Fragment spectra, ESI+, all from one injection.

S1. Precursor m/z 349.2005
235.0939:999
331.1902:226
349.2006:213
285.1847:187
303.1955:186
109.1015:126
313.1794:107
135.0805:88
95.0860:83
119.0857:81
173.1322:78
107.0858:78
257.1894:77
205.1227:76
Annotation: Losses from the precursor: H2O to 331.1902, 2 H2O to 313.1794, CH2O2 to 303.1955, CH2O2 + H2O to 285.1847. C20H29O5+; most likely C20H28O5 as [M+H]+. No structure assigned. Retention 480 s.

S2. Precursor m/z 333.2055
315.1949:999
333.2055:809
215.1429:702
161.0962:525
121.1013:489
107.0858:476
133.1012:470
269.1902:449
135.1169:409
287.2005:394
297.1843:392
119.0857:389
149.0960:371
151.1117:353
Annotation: Losses from the precursor: H2O to 315.1949, 2 H2O to 297.1843, CH2O2 to 287.2005, CH2O2 + H2O to 269.1902. Ion formula C20H29O4+; adduct and structure open. Confidence 1.00. Retention 502 s.

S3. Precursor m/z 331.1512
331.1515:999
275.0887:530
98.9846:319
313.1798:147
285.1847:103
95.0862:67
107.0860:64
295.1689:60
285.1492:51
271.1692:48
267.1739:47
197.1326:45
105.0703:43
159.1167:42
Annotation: Losses from the precursor: C4H8 to 275.0887. Tentative composition C17H24NaO5+. Confidence 0.65. Retention 543 s.

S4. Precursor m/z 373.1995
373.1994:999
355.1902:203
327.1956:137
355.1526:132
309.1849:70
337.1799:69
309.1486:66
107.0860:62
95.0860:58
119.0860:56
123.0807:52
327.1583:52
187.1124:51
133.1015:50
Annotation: Losses from the precursor: H2O to 355.1902, 2 H2O to 337.1799, CH2O2 to 327.1956, CH2O2 + H2O to 309.1849. Low-mass fragments fit 123.0807 C8H11O+, 119.0860 C9H11+, 107.0860 C8H11+, 95.0860 C7H11+. Formula: undetermined. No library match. Retention 467 s.

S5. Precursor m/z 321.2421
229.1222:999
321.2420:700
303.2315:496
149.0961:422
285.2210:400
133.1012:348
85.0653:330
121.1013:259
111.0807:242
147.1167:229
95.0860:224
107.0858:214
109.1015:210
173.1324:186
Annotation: Losses from the precursor: H2O to 303.2315, 2 H2O to 285.2210. Ion formula C20H33O3+; adduct and structure open. Confidence 1.00. Retention 547 s.

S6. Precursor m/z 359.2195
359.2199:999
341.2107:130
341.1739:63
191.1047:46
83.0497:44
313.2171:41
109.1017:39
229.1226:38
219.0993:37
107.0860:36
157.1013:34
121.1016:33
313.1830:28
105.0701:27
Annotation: Losses from the precursor: H2O to 341.2107. Tentative composition C20H32NaO4+. Confidence 0.69. Retention 551 s.
Candidates for C20H32O4 [M+Na]+, with the chance of each: Prostaglandin A1, CCCCCC(O)C=CC1C=CC(=O)C1CCCCCCC(=O)O 0.21; PGB1, CCCCCC(O)C=CC1=C(CCCCCCC(=O)O)C(=O)CC1 0.07; not listed 0.72

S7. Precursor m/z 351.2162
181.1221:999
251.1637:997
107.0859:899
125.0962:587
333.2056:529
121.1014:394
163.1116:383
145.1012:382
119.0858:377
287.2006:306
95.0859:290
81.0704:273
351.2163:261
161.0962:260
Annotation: Losses from the precursor: H2O to 333.2056, CH2O2 + H2O to 287.2006. C20H31O5+; most likely C20H30O5 as [M+H]+. No structure assigned. Confidence 0.83. Retention 520 s.

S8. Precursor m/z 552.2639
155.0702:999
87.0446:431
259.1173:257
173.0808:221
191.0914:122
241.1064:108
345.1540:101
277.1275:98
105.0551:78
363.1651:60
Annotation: [M+NH4]+ of C24H38O13, probably CC(O)CC(=O)OC(C)CC(=O)OC(C)CC(=O)OC(C)CC(=O)OC(C)CC(=O)OC(C)CC(=O)O. Confidence 0.76. Retention 469 s.
Candidates for C24H38O13 [M+NH4]+, with the chance of each: CC(O)CC(=O)OC(C)CC(=O)OC(C)CC(=O)OC(C)CC(=O)OC(C)CC(=O)OC(C)CC(=O)O 0.76; not listed 0.24

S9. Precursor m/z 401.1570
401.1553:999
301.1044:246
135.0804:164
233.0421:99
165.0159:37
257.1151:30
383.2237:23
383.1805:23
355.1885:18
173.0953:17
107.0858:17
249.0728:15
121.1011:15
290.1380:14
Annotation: Low-mass fragments fit 121.1011 C9H13+, 107.0858 C8H11+. Formula: undetermined. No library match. Retention 504 s.

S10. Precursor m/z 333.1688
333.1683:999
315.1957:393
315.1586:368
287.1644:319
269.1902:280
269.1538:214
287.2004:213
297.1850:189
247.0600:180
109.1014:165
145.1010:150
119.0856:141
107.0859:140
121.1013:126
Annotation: Losses from the precursor: H2O to 315.1586, CH2O2 to 287.1644, CH2O2 + H2O to 269.1538. Ion formula C19H25O5+; adduct and structure open. Confidence 1.00. Retention 465 s.

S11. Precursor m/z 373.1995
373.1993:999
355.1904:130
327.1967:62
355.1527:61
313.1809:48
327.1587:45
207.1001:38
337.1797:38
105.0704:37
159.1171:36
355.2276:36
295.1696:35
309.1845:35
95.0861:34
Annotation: Losses from the precursor: H2O to 355.1904, 2 H2O to 337.1797, C2H6O to 327.1587, CH2O2 + H2O to 309.1845. Low-mass fragments fit 159.1171 C12H15+, 105.0704 C8H9+, 95.0861 C7H11+. Formula: undetermined. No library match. Retention 491 s.

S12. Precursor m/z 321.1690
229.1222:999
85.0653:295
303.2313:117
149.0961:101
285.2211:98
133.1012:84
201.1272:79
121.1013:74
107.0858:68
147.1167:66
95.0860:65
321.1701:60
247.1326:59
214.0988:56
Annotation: Low-mass fragments fit 149.0961 C10H13O+, 147.1167 C11H15+, 121.1013 C9H13+, 107.0858 C8H11+, 95.0860 C7H11+, 85.0653 C5H9O+. Formula candidates: C18H25O5+ 0.79. Top candidate: [M+H]+ of C18H24O5. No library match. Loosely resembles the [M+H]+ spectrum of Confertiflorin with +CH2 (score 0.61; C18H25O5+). Retention 546 s.

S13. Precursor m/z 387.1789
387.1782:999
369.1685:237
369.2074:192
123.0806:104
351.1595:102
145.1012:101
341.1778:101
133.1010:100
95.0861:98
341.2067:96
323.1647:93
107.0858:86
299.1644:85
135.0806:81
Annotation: Losses from the precursor: H2O to 369.1685, 2 H2O to 351.1595, CH2O2 + H2O to 323.1647. Low-mass fragments fit 145.1012 C11H13+, 123.0806 C8H11O+, 107.0858 C8H11+, 95.0861 C7H11+. Formula: undetermined. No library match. Retention 468 s.

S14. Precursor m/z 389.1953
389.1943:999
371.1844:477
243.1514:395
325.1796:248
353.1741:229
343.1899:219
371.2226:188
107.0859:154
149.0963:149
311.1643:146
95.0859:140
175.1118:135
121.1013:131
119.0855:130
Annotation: Losses from the precursor: CH2O2 to 343.1899, CH2O2 + H2O to 325.1796. C22H29O6+; most likely C22H28O6 as [M+H]+. No structure assigned. Confidence 0.71. Retention 462 s.

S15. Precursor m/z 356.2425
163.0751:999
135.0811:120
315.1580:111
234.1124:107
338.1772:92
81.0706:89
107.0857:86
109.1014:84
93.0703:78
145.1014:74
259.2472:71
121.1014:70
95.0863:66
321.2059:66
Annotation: Tentative composition C19H34NO5+. Confidence 0.64. Retention 526 s.

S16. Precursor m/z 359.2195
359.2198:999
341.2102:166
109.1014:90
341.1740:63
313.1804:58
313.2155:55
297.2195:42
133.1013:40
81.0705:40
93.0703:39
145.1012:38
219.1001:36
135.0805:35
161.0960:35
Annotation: Losses from the precursor: H2O to 341.2102, CH2O2 to 313.2155. Tentative composition C20H32NaO4+. Confidence 0.70. Retention 533 s.

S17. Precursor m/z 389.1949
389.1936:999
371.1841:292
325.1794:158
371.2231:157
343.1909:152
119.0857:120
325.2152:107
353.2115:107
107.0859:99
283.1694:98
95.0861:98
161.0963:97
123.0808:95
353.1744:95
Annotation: Losses from the precursor: 2 H2O to 353.1744, CH2O2 to 343.1909, CH2O2 + H2O to 325.1794. Low-mass fragments fit 123.0808 C8H11O+, 119.0857 C9H11+, 107.0859 C8H11+, 95.0861 C7H11+. Formula: undetermined. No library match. Retention 482 s.

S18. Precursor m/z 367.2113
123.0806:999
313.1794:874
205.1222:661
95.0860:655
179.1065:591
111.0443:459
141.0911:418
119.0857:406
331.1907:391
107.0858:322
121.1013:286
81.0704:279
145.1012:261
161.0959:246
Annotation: Losses from the precursor: 2 H2O to 331.1907. C20H31O6+; most likely C20H30O6 as [M+H]+. No structure assigned. Confidence 0.81. Retention 493 s.

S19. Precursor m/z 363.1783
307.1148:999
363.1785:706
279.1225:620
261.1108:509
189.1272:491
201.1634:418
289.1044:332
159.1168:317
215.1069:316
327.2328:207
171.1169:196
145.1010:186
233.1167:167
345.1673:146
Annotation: Tentative composition C18H28NaO6+. Confidence 0.60. Retention 526 s.

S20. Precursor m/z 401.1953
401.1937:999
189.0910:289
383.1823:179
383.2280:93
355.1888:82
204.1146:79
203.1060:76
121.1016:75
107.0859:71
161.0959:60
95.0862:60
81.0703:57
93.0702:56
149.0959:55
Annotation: Low-mass fragments fit 121.1016 C9H13+, 107.0859 C8H11+, 95.0862 C7H11+, 93.0702 C7H9+, 81.0703 C6H9+. Formula: undetermined. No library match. Retention 482 s.

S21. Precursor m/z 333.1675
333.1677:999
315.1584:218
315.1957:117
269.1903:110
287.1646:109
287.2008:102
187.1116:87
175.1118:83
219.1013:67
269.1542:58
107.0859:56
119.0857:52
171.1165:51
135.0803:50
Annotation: Losses from the precursor: H2O to 315.1584, C6H10O5 to 171.1165. Low-mass fragments fit 171.1165 C13H15+, 119.0857 C9H11+, 107.0859 C8H11+. Formula: undetermined. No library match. Retention 473 s.

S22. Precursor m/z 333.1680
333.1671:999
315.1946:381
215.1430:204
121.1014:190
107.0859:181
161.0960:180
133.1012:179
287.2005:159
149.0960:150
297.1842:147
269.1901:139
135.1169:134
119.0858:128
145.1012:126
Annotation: Low-mass fragments fit 149.0960 C10H13O+, 145.1012 C11H13+, 135.1169 C10H15+, 121.1014 C9H13+, 119.0858 C9H11+, 107.0859 C8H11+. Formula: undetermined. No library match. Retention 503 s.

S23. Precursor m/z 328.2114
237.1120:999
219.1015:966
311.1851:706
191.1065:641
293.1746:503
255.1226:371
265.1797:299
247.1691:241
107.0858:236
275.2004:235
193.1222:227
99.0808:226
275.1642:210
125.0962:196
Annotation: Losses from the precursor: NH3 to 311.1851, H2O + NH3 to 293.1746. C17H30NO5+; most likely C17H26O5 as [M+NH4]+. No structure assigned. Confidence 0.97. Retention 518 s.

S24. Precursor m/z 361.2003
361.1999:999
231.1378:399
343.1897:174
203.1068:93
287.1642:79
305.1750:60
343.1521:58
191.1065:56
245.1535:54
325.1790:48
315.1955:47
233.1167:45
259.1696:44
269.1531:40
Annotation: Losses from the precursor: H2O to 343.1897, CH2O2 to 315.1955. C21H29O5+; most likely C21H28O5 as [M+H]+. No structure assigned. Confidence 0.79. Retention 474 s.

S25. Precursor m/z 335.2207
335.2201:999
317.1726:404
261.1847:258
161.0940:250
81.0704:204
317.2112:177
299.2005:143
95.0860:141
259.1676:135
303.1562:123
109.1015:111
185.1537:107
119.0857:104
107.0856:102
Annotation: Losses from the precursor: H2O to 317.2112, 2 H2O to 299.2005. Ion formula C20H31O4+; adduct and structure open. Confidence 0.94. Retention 569 s.

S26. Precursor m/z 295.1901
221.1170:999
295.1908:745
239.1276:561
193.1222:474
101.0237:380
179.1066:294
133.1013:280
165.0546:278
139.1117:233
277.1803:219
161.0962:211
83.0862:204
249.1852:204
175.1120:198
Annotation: Losses from the precursor: H2O to 277.1803, CH2O2 to 249.1852, C4H8 to 239.1276. C17H27O4+; most likely C17H26O4 as [M+H]+. No structure assigned. Confidence 0.83. Retention 529 s.

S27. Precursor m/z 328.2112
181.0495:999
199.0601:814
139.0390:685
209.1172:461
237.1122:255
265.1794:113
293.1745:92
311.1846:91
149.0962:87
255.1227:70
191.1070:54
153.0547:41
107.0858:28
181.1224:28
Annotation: C17H30NO5+; most likely C17H26O5 as [M+NH4]+. No structure assigned. Confidence 0.87. Retention 537 s.

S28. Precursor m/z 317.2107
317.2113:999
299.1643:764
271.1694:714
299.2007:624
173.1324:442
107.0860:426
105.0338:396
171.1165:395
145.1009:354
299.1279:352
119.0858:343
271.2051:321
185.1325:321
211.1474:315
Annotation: Losses from the precursor: H2O to 299.2007, CH2O2 to 271.2051, C2H6O to 271.1694. Ion formula C20H29O3+; adduct and structure open. Confidence 0.99. Retention 476 s.

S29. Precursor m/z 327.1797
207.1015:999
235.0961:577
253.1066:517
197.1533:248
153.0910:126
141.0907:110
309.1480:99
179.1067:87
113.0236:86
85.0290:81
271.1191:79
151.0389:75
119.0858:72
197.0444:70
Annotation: C17H27O6+; most likely C17H26O6 as [M+H]+. No structure assigned. Confidence 0.81. Retention 498 s.

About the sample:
Source given for the study: environmental samples
Mass spectrometer: Q Exactive
Study design: Coastal seawater samples from Algoa Bay, South Africa, collected in 2019, were extracted and profiled by untargeted LC-MS/MS to characterise dissolved organic matter. Runs include DOM samples, Green and Salty sample groups, blanks and pooled QCs.
Preparation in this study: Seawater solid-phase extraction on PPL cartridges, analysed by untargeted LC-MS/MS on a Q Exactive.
Material: coastal sea water DOM
Extract: PPL solid-phase extraction
Study: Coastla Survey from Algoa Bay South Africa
